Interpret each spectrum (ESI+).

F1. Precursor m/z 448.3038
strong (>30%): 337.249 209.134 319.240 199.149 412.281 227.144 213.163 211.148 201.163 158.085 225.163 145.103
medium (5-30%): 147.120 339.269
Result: [M+H-H2O]+ of C26H43NO6; best candidate, uncertain: glycocholic acid, CC(CCC(=O)NCC(=O)O)C1CCC2C3C(O)CC4CC(O)CCC4(C)C3CC(O)C12C. Likely class: Steroids and steroid derivatives. (p = 0.69). tR 275 s.
Possible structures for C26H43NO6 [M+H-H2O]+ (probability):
  0.69 glycocholic acid, CC(CCC(=O)NCC(=O)O)C1CCC2C3C(O)CC4CC(O)CCC4(C)C3CC(O)C12C
  0.03 CC(CCC(=O)NCC(=O)O)C1CCC2C3(O)CCC4CC(O)CCC4(C)C3CC(O)C12C
  0.28 something else
Annotated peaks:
  145.103 C11H13+
  199.149 C15H19+
  201.163 C15H21+
  209.134 C16H17+
  211.148 C16H19+
  213.163 C16H21+
  225.163 C17H21+
  227.144 C16H19O+
  319.240 C24H31+ (C2H11NO5 lost)
  339.269 C24H35O+ (C2H7NO4 lost)

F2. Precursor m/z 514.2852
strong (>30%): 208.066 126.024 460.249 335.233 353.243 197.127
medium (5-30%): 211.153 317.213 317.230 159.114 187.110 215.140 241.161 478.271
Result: Ion formula probably C26H44NO7S+. Likely class: Steroids and steroid derivatives. (p = 0.80). tR 173 s.
Annotated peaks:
  208.066 C7H14NO4S+
  211.153 C13H23S+

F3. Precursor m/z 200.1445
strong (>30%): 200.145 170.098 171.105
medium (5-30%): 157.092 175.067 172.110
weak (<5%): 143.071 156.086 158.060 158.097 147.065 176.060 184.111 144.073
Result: Ion formula probably C14H18N+. This scan alone may not settle the call. (p = 0.60). tR 238 s.
Annotated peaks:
  170.098 C12H12N+ (C2H6 lost)
  200.145 C14H18N+ precursor

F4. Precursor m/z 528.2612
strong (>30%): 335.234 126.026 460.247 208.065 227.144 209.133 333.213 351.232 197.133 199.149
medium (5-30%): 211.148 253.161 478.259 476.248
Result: Ion formula probably C26H42NO8S+. Likely class: Steroids and steroid derivatives. (p = 0.78). tR 214 s.
Annotated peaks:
  197.133 C15H17+
  199.149 C15H19+
  208.065 C7H14NO4S+
  209.133 C16H17+
  211.148 C16H19+
  227.144 C16H19O+
  351.232 C24H31O2+ (C2H11NO6S lost)

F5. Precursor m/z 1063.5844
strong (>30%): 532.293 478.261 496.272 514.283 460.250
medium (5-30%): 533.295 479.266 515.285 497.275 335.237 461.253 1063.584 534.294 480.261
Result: Composition C52H91N2O16S2+; not identified further. Likely class: Steroids and steroid derivatives. (p = 0.94). tR 227 s.

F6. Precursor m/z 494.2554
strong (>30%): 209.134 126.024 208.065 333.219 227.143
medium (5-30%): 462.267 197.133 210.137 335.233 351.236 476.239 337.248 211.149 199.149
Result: Composition C26H40NO6S+; not identified further. Likely class: Steroids and steroid derivatives. This scan alone may not settle the call. (p = 0.91). tR 231 s.
Annotated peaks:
  197.133 C15H17+
  199.149 C15H19+
  208.065 C7H14NO4S+
  209.134 C16H17+
  211.149 C16H19+
  227.143 C16H19O+
  333.219 C24H29O+ (C2H11NO5S lost)

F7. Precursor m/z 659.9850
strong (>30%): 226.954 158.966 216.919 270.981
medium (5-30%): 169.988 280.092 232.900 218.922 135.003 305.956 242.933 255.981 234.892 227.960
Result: Reads as inorganic or metal-containing ion. This scan alone may not settle the call. (p = 0.78). tR 16 s.

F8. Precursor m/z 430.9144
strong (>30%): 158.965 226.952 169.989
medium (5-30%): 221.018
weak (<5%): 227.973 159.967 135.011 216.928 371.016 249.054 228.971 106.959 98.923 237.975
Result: Reads as salt cluster ion (C6O6F9Na4+). (p = 0.95). tR 16 s.

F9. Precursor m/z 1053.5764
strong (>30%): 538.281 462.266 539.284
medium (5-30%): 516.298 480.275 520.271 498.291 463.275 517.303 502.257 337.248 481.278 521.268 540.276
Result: Composition C52H90N2NaO14S2+; not identified further. Likely class: Steroids and steroid derivatives. (p = 1.00). tR 243 s.

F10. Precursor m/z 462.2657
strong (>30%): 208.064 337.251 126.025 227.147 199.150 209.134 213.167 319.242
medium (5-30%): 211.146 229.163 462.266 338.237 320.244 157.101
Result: Ion formula probably C26H40NO4S+. (p = 0.54). tR 236 s.
Annotated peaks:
  157.101 C12H13+
  208.064 C7H14NO4S+
  209.134 C16H17+
  213.167 C13H25S+
  227.147 C13H23OS+
  229.163 C13H25OS+
  319.242 C24H31+ (C2H9NO4S lost)
  320.244 C20H34NS+ (C6H6O4 lost)
  337.251 C24H33O+ (C2H7NO3S lost)
  462.266 C26H40NO4S+ precursor

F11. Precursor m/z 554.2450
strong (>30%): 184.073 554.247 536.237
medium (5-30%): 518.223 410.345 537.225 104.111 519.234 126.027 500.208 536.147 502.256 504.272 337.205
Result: Mass differences fit NH3 to 537.225, H2O to 536.237, 2 H2O to 518.223. Candidate ion formulas, none certain: C27H37N3NaO8+ (score 0.35, explains 75%). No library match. tR 262 s.

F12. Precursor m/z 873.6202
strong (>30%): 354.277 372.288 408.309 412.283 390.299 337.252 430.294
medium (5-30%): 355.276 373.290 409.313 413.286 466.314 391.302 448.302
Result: Ion C50H85N2O10+, likely [M+NH4]+ of C50H81NO10; structure open. (p = 0.71). tR 274 s.
Possible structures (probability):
  0.20 CC(CCC(=O)NCC(=O)OC1CCC2(C)C(C1)CC(O)C1C2CC(O)C2(C)C(C(C)CCC(=O)O)CCC12)C1CCC2C3C(O)CC4CC(O)CCC4(C)C3CC(O)C12C as [M+NH4]+
  0.06 CC(CCC(=O)NC(O)C(O)NC(=O)CCC(C)C1CCC2C3C(O)CC4CC(O)CCC4(C)C3CC(O)C12C)C1CCC2C3C(O)CC4CC(O)CCC4(C)C3CC(O)C12C as [M+H]+ (in silico)
  0.05 CC(CCC(=O)OC1CCC2(C)C(C1)CC(O)C1C2CC(O)C2(C)C(C(C)CCC(=O)NCC(=O)O)CCC12)C1CCC2C3C(O)CC4CC(O)CCC4(C)C3CC(O)C12C as [M+NH4]+
  0.69 something else
Annotated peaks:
  355.276 C23H35N2O+
  448.302 C33H38N+

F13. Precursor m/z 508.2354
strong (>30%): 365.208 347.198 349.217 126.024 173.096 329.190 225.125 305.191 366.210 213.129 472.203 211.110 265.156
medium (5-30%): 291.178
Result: No formula scored well. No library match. tR 224 s.

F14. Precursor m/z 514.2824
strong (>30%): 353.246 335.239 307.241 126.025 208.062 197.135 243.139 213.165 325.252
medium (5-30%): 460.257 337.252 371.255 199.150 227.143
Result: [M+H]+ of C26H43NO7S; best candidate, uncertain: 7-oxo-taurodeoxycholate, CC(CCC(=O)NCCS(=O)(=O)O)C1CCC2C3C(=O)CC4CC(O)CCC4(C)C3CC(O)C12C. Likely class: Steroids and steroid derivatives. (p = 0.65). tR 217 s.
Possible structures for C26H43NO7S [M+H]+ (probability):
  0.65 7-oxo-taurodeoxycholate, CC(CCC(=O)NCCS(=O)(=O)O)C1CCC2C3C(=O)CC4CC(O)CCC4(C)C3CC(O)C12C
  0.35 something else
Annotated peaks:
  197.135 C12H21S+
  199.150 C15H19+
  208.062 C10H10NO4+
  213.165 C16H21+
  227.143 C16H19O+
  243.139 C16H19O2+
  307.241 C23H31+
  325.252 C23H33O+ (C3H11NO6S lost)
  337.252 C24H33O+ (C2H11NO6S lost)
  353.246 C24H33O2+ (C2H11NO5S lost)
  460.257 C26H38NO4S+ (3 H2O lost)

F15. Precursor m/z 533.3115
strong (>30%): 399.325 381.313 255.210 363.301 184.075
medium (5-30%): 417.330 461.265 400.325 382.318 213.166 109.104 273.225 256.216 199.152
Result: No formula scored well. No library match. tR 284 s.

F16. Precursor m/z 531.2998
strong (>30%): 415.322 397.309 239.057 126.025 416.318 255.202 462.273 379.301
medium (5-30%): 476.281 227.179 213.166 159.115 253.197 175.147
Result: Ion formula probably C27H47O8S+. Likely class: Steroids and steroid derivatives. This scan alone may not settle the call. (p = 0.88). tR 271 s.
Annotated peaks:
  175.147 C13H19+
  227.179 C17H23+
  253.197 C19H25+
  379.301 C24H43OS+ (C3H4O7 lost)
  415.322 C24H47O3S+ (C3O5 lost)

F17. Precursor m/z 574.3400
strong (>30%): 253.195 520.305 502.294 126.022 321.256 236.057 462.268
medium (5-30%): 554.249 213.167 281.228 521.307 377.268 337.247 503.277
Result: Likely CC(CCC(O)C(C)C(=O)NCCS(=O)(=O)O)C1CCC2C3C(O)CC4CC(O)CCC4(C)C3CC(O)C12C or a close isomer (C29H51NO8S, [M+H]+). Likely class: Steroids and steroid derivatives. (p = 0.84). tR 265 s.
Possible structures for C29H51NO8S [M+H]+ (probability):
  0.31 CC(CCC(O)C(C)C(=O)NCCS(=O)(=O)O)C1CCC2C3C(O)CC4CC(O)CCC4(C)C3CC(O)C12C
  0.69 something else
Annotated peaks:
  126.022 C2H8NO3S+
  213.167 C13H25S+
  236.057 C11H10NO5+
  253.195 C19H25+
  377.268 C23H37O4+ (C6H15NO4S lost)
  462.268 C26H40NO4S+ (C3H12O4 lost)

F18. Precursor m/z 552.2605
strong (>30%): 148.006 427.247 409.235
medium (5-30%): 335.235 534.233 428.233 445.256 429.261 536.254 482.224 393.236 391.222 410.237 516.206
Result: Ion formula probably C26H43NNaO8S+. Likely class: Steroids and steroid derivatives. (p = 0.80). tR 222 s.
Annotated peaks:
  148.006 C4H6NO3S+
  428.233 C18H38NO8S+ (C8H5Na lost)
  429.261 C24H38NaO5+ (C2H5NO3S lost)

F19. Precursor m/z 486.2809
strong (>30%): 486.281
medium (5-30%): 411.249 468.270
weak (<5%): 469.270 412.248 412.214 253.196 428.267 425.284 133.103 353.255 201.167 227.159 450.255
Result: Ion formula probably C26H41NNaO6+. (p = 0.54). tR 269 s.
Annotated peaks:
  133.103 C10H13+
  253.196 C19H25+
  411.249 C24H36NaO4+ (C2H5NO2 lost)
  412.214 C22H31NNaO5+ (C4H10O lost)
  468.270 C26H39NNaO5+ (H2O lost)
  486.281 C26H41NNaO6+ precursor

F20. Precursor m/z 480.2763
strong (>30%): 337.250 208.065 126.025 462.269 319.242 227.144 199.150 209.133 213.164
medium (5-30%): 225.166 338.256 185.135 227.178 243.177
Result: Composition C26H42NO5S+; not identified further. Likely class: Steroids and steroid derivatives. (p = 1.00). tR 236 s.
Annotated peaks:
  185.135 C11H21S+
  199.150 C15H19+
  208.065 C7H14NO4S+
  209.133 C16H17+
  213.164 C16H21+
  227.144 C16H19O+
  227.178 C17H23+
  319.242 C24H31+ (C2H11NO5S lost)
  462.269 C26H40NO4S+ (H2O lost)

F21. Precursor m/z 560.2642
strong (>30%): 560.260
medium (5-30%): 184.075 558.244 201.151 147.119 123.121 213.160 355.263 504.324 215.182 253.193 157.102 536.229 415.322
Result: Low-mass fragments fit 157.102 C12H13+. No formula scored well. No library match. tR 268 s.

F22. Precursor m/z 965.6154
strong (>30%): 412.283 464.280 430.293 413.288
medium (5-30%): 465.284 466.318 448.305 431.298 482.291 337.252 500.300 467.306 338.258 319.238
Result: Ion C54H93O10S2+, likely [2M+H]+ of C27H46O5S; structure open. Another ion of the same compound would help confirm this. (p = 0.72). tR 283 s.
Annotated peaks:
  337.252 C24H33O+

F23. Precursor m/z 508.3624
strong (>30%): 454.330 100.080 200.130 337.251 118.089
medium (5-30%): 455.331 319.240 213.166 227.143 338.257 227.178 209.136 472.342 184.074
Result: Val-CA, CC(C)C(NC(=O)CCC(C)C1CCC2C3C(O)CC4CC(O)CCC4(C)C3CC(O)C12C)C(=O)O or a close isomer (C29H49NO6, [M+H]+). tR 283 s.

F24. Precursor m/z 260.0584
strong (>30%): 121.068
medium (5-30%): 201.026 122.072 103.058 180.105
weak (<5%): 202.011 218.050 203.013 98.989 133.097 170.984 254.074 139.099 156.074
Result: Candidate ion formulas, none certain: C10H14NO5S+ (score 0.19, explains 49%). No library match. tR 71 s.

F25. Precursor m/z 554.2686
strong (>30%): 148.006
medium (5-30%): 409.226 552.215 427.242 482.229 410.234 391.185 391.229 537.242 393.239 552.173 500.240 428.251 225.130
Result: Ion C26H45NNaO8S+, likely [M+Na]+ of C26H45NO8S; structure open. Likely class: Steroids and steroid derivatives. This scan alone may not settle the call. (p = 0.86). tR 218 s.
Annotated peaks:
  148.006 C4H6NO3S+
  428.251 C22H38NO5S+ (C4H7NaO3 lost)

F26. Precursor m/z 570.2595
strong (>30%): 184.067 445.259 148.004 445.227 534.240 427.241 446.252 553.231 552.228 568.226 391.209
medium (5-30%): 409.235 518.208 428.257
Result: Mass differences fit 2 H2O to 534.240. Candidate ion formulas, none certain: C30H40N3O6S+ (score 0.13, explains 91%). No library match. tR 216 s.

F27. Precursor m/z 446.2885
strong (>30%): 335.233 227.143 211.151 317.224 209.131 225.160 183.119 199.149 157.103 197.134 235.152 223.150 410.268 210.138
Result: Composition C26H40NO5+; not identified further. Another ion of the same compound would help confirm this. tR 269 s.

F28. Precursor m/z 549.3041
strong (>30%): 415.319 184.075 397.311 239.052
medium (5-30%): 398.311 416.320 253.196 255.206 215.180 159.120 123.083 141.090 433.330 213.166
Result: No formula scored well. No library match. tR 268 s.

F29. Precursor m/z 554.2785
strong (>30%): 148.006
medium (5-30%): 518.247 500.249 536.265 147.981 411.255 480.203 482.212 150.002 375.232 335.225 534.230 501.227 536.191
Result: Ion C26H45NNaO8S+, likely [M+Na]+ of C26H45NO8S; structure open. This scan alone may not settle the call. (p = 0.73). tR 172 s.
Possible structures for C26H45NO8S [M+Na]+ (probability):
  0.06 CC(CCC(=O)NCCS(=O)(=O)O)C1CCC2C3C(O)CC4C(O)C(O)CCC4(C)C3CC(O)C12C
  0.04 CC(CCC(=O)NCCS(=O)(=O)O)C1CCC2(O)C3C(O)CC4CC(O)CC(O)C4(C)C3CCC12C
  0.90 something else
Annotated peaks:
  480.203 C22H35NNaO7S+ (C4H10O lost)
  536.265 C26H43NNaO7S+ (H2O lost)

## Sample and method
Source given for the study: animalia
Instrument: maXis
Preparation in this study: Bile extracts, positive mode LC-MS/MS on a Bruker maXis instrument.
Method: positive mode LC-MS/MS, maXis
Material: bile
Study: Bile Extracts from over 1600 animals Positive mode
Keywords: Bile Acids, Animals, Bile Salts
